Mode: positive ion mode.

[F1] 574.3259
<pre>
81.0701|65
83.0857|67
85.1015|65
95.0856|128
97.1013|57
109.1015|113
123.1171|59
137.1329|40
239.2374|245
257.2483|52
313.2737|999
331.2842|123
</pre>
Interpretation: Tentatively the lipid SQMG 16:0 (C25H48O11S, [M+NH4]+). Retention 541 s.
Peaks: m/z 331.2842 C19H39O4+; m/z 313.2737 C19H37O3+; m/z 257.2483 C16H33O2+; m/z 239.2374 C16H31O+; m/z 123.1171 C9H15+; m/z 109.1015 C8H13+; m/z 97.1013 C7H13+; m/z 95.0856 C7H11+; m/z 85.1015 C6H13+; m/z 83.0857 C6H11+; m/z 81.0701 C6H9+

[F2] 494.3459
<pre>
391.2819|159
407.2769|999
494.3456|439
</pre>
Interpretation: Formula candidates: C26H49NNaO6+ (score 0.09, explains 69%). Retention 549 s.

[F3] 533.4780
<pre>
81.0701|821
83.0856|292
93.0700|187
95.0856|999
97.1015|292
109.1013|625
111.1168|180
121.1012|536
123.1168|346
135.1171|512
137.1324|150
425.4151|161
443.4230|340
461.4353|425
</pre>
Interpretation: Likely formula C31H64O6 ([M+H]+, ion C31H65O6+). Retention 551 s.
Peaks: m/z 461.4353 C31H57O2+ (H8O4 lost); m/z 137.1324 C10H17+; m/z 135.1171 C10H15+; m/z 123.1168 C9H15+; m/z 121.1012 C9H13+; m/z 111.1168 C8H15+; m/z 109.1013 C8H13+; m/z 97.1015 C7H13+; m/z 95.0856 C7H11+; m/z 93.0700 C7H9+; m/z 83.0856 C6H11+; m/z 81.0701 C6H9+

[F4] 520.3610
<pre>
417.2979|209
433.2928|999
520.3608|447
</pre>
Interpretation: Ion formula probably C28H51NNaO6+. A better scan would help confirm this. Retention 555 s.
Peaks: m/z 520.3608 precursor; m/z 433.2928 C24H42NaO5+ (C4H9NO lost); m/z 417.2979 C24H42NaO4+

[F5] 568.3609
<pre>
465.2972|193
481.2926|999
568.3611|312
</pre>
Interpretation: Likely the lipid LDGTS 22:6 (C32H51NO6, [M+Na]+). Another ion of the same compound would help confirm this. Retention 555 s.
Peaks: m/z 568.3611 precursor; m/z 481.2926 C28H42NaO5+ (C4H9NO lost); m/z 465.2972 C28H42NaO4+

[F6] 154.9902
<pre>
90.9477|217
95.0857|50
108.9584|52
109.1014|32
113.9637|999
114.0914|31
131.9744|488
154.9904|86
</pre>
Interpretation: Likely iron adduct ion: FeC4H7N2O+. Retention 555 s.

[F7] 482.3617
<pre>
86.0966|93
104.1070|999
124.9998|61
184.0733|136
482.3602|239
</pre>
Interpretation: Likely the lipid LPC O-16:0 (C24H52NO6P, [M+H]+). Retention 559 s.
Peaks: m/z 482.3602 precursor; m/z 184.0733 C5H15NO4P+; m/z 124.9998 C2H6O4P+; m/z 104.1070 C5H14NO+; m/z 86.0966 C5H12N+

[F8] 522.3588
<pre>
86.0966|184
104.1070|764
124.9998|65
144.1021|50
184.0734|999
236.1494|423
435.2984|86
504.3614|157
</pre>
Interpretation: Small ions: 144.1021 C7H14NO2+, 104.1070 C5H14NO+, 86.0966 C5H12N+. Possible markers: 104.1070 (choline). Retention 559 s.

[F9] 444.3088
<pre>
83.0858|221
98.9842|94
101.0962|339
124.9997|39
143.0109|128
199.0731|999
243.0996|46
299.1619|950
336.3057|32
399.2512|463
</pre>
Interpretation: Likely formula C20H43O7P ([M+NH4]+, ion C20H47NO7P+). Retention 565 s.
Structure candidates for C20H43O7P [M+NH4]+, most likely first: CCCCCCOCCOP(=O)(OCCOCCCC)OCCOCCCC (in silico): 0.10; something else: 0.90
Peaks: m/z 399.2512 C18H40O7P+ (C2H7N lost); m/z 299.1619 C12H28O6P+; m/z 243.0996 C8H20O6P+; m/z 199.0731 C6H16O5P+; m/z 143.0109 C2H8O5P+; m/z 101.0962 C6H13O+; m/z 98.9842 H4O4P+; m/z 83.0858 C6H11+

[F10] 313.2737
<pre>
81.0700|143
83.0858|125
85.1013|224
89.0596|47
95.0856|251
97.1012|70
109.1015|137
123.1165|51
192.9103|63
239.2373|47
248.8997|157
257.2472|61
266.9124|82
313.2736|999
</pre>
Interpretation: Likely the lipid MG 16:0 (C19H38O4, [M+H-H2O]+). Retention 566 s.
Peaks: m/z 313.2736 precursor; m/z 257.2472 C16H33O2+ (C3H4O lost); m/z 239.2373 C16H31O+ (C3H6O2 lost); m/z 123.1165 C9H15+; m/z 109.1015 C8H13+; m/z 97.1012 C7H13+; m/z 95.0856 C7H11+; m/z 85.1013 C6H13+; m/z 83.0858 C6H11+; m/z 81.0700 C6H9+

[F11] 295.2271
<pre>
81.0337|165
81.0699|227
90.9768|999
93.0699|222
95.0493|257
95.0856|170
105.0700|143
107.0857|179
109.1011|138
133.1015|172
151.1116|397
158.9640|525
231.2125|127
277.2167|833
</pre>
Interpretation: The ion is C18H31O3+. Retention 569 s.
Peaks: m/z 277.2167 C18H29O2+ (H2O lost); m/z 151.1116 C10H15O+; m/z 133.1015 C10H13+; m/z 109.1011 C8H13+; m/z 107.0857 C8H11+; m/z 105.0700 C8H9+; m/z 95.0856 C7H11+; m/z 95.0493 C6H7O+; m/z 93.0699 C7H9+; m/z 81.0699 C6H9+; m/z 81.0337 C5H5O+

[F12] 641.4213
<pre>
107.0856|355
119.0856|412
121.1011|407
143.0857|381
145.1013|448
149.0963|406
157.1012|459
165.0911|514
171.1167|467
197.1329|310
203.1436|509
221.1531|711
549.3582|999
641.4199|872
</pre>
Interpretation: The ion is C42H57O5+. Class: Prenol lipids. Retention 574 s.
Structure candidates for C42H58O6 [M+H-H2O]+, most likely first: Fucoxanthin, CC(=O)OC1CC(C)(C)C(=C=CC(C)=CC=CC(C)=CC=CC=C(C)C=CC=C(C)C(=O)CC23OC2(C)CC(O)CC3(C)C)C(C)(O)C1: 0.23; something else: 0.77
Peaks: m/z 641.4199 precursor; m/z 549.3582 C35H49O5+ (C7H8 lost); m/z 221.1531 C14H21O2+; m/z 203.1436 C14H19O+; m/z 197.1329 C15H17+; m/z 171.1167 C13H15+; m/z 165.0911 C10H13O2+; m/z 157.1012 C12H13+; m/z 149.0963 C10H13O+; m/z 145.1013 C11H13+; m/z 143.0857 C11H11+; m/z 121.1011 C9H13+; m/z 119.0856 C9H11+; m/z 107.0856 C8H11+

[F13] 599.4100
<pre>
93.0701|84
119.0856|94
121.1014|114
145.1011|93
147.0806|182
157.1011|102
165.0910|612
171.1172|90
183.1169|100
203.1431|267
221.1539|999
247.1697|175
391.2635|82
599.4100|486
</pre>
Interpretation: Ion formula probably C40H55O4+. Retention 576 s.
Peaks: m/z 599.4100 precursor; m/z 391.2635 C27H35O2+; m/z 247.1697 C16H23O2+; m/z 221.1539 C14H21O2+; m/z 203.1431 C14H19O+; m/z 183.1169 C14H15+; m/z 171.1172 C13H15+; m/z 165.0910 C10H13O2+; m/z 157.1011 C12H13+; m/z 147.0806 C10H11O+; m/z 145.1011 C11H13+; m/z 121.1014 C9H13+; m/z 119.0856 C9H11+; m/z 93.0701 C7H9+

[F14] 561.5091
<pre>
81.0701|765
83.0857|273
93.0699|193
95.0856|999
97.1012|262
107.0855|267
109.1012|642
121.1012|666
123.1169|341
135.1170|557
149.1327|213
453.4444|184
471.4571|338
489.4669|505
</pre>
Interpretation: Formula candidates: C33H69O6+ (score 0.78, explains 90%). If right, neutral C33H68O6, [M+H]+. If C33H69O6+: main product ions: 489.4669 C33H61O2+, 471.4571 C33H59O+, 149.1327 C11H17+, 135.1170 C10H15+, 123.1169 C9H15+, 121.1012 C9H13+, 109.1012 C8H13+, 107.0855 C8H11+, 97.1012 C7H13+, 95.0856 C7H11+, 93.0699 C7H9+, 83.0857 C6H11+, 81.0701 C6H9+. Retention 577 s.

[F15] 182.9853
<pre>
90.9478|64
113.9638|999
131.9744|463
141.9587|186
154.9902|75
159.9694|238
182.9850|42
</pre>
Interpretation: Reads as inorganic or metal-containing ion. Retention 579 s.

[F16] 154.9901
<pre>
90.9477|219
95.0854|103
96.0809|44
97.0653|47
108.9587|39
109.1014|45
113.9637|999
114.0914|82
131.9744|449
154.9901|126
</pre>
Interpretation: Likely iron adduct ion: FeC4H7N2O+. Retention 588 s.

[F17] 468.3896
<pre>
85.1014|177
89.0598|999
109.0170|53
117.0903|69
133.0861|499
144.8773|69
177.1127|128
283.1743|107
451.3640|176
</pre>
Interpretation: Likely formula C24H50O7 ([M+NH4]+, ion C24H54NO7+). Class: Organooxygen compounds. Retention 589 s.
Structure candidates for C24H50O7 [M+NH4]+, most likely first: Hexaethylene glycol monododecyl ether, CCCCCCCCCCCCOCCOCCOCCOCCOCCOCCO: 0.38; CCCCCCCCCCC(C)OCCOCCOCCOCCOCCOCCO (in silico): 0.05; something else: 0.57
Peaks: m/z 451.3640 C24H51O7+ (NH3 lost); m/z 117.0903 C6H13O2+; m/z 85.1014 C6H13+

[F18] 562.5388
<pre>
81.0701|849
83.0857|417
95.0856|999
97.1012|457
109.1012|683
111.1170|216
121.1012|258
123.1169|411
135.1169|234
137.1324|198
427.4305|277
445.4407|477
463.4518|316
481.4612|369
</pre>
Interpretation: Small ions: 137.1324 C10H17+, 135.1169 C10H15+, 123.1169 C9H15+, 121.1012 C9H13+, 111.1170 C8H15+, 109.1012 C8H13+, 97.1012 C7H13+, 95.0856 C7H11+, 83.0857 C6H11+, 81.0701 C6H9+. Retention 589 s.

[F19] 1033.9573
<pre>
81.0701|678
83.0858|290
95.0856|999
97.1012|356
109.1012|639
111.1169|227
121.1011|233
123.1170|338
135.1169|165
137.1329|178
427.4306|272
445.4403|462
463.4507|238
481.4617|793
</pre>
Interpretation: Ion formula probably C62H129O10+. Retention 591 s.
Peaks: m/z 481.4617 C31H61O3+; m/z 463.4507 C31H59O2+; m/z 445.4403 C31H57O+; m/z 427.4306 C31H55+; m/z 137.1329 C10H17+; m/z 135.1169 C10H15+; m/z 123.1170 C9H15+; m/z 121.1011 C9H13+; m/z 111.1169 C8H15+; m/z 109.1012 C8H13+; m/z 97.1012 C7H13+; m/z 95.0856 C7H11+; m/z 83.0858 C6H11+; m/z 81.0701 C6H9+

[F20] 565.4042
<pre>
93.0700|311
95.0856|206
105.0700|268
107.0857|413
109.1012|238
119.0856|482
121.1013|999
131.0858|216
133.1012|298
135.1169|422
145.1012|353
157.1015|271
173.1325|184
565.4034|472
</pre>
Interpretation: Likely Canthaxanthin (Euglenanone), CC(C=CC=C(C)C=CC1=C(C)C(=O)CCC1(C)C)=CC=CC=C(C)C=CC=C(C)C=CC1=C(C)C(=O)CCC1(C)C or a close isomer (C40H52O2, [M+H]+). A better scan would help confirm this. Retention 595 s.
Structure candidates for C40H52O2 [M+H]+, most likely first: Canthaxanthin (Euglenanone), CC(C=CC=C(C)C=CC1=C(C)C(=O)CCC1(C)C)=CC=CC=C(C)C=CC=C(C)C=CC1=C(C)C(=O)CCC1(C)C: 0.40; CC(C=CC=C(C)C=CC1=CC(=O)C(C)CC1(C)C)=CC=CC=C(C)C=CC=C(C)C=CC1=C(C)C(=O)CCC1(C)C: 0.08; something else: 0.52
Peaks: m/z 565.4034 precursor; m/z 173.1325 C13H17+; m/z 157.1015 C12H13+; m/z 145.1012 C11H13+; m/z 135.1169 C10H15+; m/z 133.1012 C10H13+; m/z 131.0858 C10H11+; m/z 121.1013 C9H13+; m/z 119.0856 C9H11+; m/z 109.1012 C8H13+; m/z 107.0857 C8H11+; m/z 105.0700 C8H9+; m/z 95.0856 C7H11+; m/z 93.0700 C7H9+

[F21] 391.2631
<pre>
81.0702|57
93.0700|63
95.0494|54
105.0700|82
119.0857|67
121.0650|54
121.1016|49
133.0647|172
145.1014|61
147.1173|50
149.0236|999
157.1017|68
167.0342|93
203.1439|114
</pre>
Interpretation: Ion formula probably C27H35O2+. Some main peaks are unassigned, so the spectrum may be mixed. Retention 612 s.

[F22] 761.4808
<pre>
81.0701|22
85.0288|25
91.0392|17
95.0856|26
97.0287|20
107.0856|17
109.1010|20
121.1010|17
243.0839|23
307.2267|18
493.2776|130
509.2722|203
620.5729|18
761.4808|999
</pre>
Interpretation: Small ions: 121.1010 C9H13+, 109.1010 C8H13+, 107.0856 C8H11+, 97.0287 C5H5O2+, 95.0856 C7H11+, 91.0392 C3H7O3+, 85.0288 C4H5O2+, 81.0701 C6H9+. Retention 618 s.

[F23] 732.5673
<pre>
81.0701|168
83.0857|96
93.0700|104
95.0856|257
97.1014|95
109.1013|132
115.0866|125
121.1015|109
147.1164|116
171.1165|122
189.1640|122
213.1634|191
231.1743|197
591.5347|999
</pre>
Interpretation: Small ions: 171.1165 C13H15+, 121.1015 C9H13+, 115.0866 C5H11N2O+, 109.1013 C8H13+, 97.1014 C7H13+, 95.0856 C7H11+, 93.0700 C7H9+, 83.0857 C6H11+, 81.0701 C6H9+. Formula candidates: C46H74N3O4+ (score 0.09, explains 95%). Retention 622 s.

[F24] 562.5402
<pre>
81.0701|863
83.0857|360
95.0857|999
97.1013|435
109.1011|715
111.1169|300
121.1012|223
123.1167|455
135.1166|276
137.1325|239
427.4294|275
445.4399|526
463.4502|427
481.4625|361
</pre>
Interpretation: Ion formula probably C33H72NO5+. Another ion of the same compound would help confirm this. Retention 622 s.
Peaks: m/z 481.4625 C31H61O3+ (C2H11NO2 lost); m/z 463.4502 C31H59O2+ (C2H13NO3 lost); m/z 445.4399 C31H57O+; m/z 137.1325 C10H17+; m/z 135.1166 C10H15+; m/z 123.1167 C9H15+; m/z 121.1012 C9H13+; m/z 111.1169 C8H15+; m/z 109.1011 C8H13+; m/z 97.1013 C7H13+; m/z 95.0857 C7H11+; m/z 83.0857 C6H11+; m/z 81.0701 C6H9+

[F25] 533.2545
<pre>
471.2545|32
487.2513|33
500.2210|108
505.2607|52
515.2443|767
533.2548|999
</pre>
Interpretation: Likely formula C33H32N4O3 ([M+H]+, ion C33H33N4O3+). Class: Tetrapyrroles and derivatives. Retention 627 s.
Peaks: m/z 533.2548 precursor; m/z 515.2443 C33H31N4O2+ (H2O lost); m/z 505.2607 C32H33N4O2+ (CO lost); m/z 500.2210 C32H28N4O2+•; m/z 471.2545 C32H31N4+ (CH2O3 lost)

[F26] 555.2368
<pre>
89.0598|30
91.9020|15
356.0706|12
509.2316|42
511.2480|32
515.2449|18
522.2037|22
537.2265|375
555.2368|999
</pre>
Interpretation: Likely formula C33H32N4O3 ([M+Na]+, ion C33H32N4NaO3+). Class: Tetrapyrroles and derivatives. Another ion of the same compound would help confirm this. Retention 628 s.
Peaks: m/z 555.2368 precursor; m/z 537.2265 C33H30N4NaO2+ (H2O lost); m/z 515.2449 C33H31N4O2+ (HNaO lost); m/z 511.2480 C32H32N4NaO+ (CO2 lost); m/z 509.2316 C32H30N4NaO+ (CH2O2 lost)

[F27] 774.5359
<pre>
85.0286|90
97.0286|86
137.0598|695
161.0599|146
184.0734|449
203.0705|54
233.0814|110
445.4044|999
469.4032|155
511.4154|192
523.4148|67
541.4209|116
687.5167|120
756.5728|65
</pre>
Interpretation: Small ions: 137.0598 C8H9O2+, 97.0286 C5H5O2+, 85.0286 C4H5O2+. Retention 629 s.

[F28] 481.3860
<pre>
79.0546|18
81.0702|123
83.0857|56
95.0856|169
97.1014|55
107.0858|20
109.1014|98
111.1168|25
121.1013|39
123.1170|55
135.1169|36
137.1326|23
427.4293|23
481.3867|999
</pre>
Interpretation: Ion formula probably C27H54NaO5+. Another ion of the same compound would help confirm this. Retention 636 s.
Peaks: m/z 481.3867 precursor; m/z 137.1326 C10H17+; m/z 135.1169 C10H15+; m/z 123.1170 C9H15+; m/z 121.1013 C9H13+; m/z 111.1168 C8H15+; m/z 109.1014 C8H13+; m/z 107.0858 C8H11+; m/z 97.1014 C7H13+; m/z 95.0856 C7H11+; m/z 83.0857 C6H11+; m/z 81.0702 C6H9+; m/z 79.0546 C6H7+

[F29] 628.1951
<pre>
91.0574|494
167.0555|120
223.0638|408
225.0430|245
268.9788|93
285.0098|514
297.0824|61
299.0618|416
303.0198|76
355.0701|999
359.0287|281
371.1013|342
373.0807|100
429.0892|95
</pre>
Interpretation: Reads as siloxane background ion. Retention 638 s.

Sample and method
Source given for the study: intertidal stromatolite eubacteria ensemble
Mass spectrometer: Q Exactive
Preparation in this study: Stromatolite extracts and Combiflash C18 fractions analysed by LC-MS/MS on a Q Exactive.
Setting: intertidal pool
Flag: 1
Material: stromatolite
Project: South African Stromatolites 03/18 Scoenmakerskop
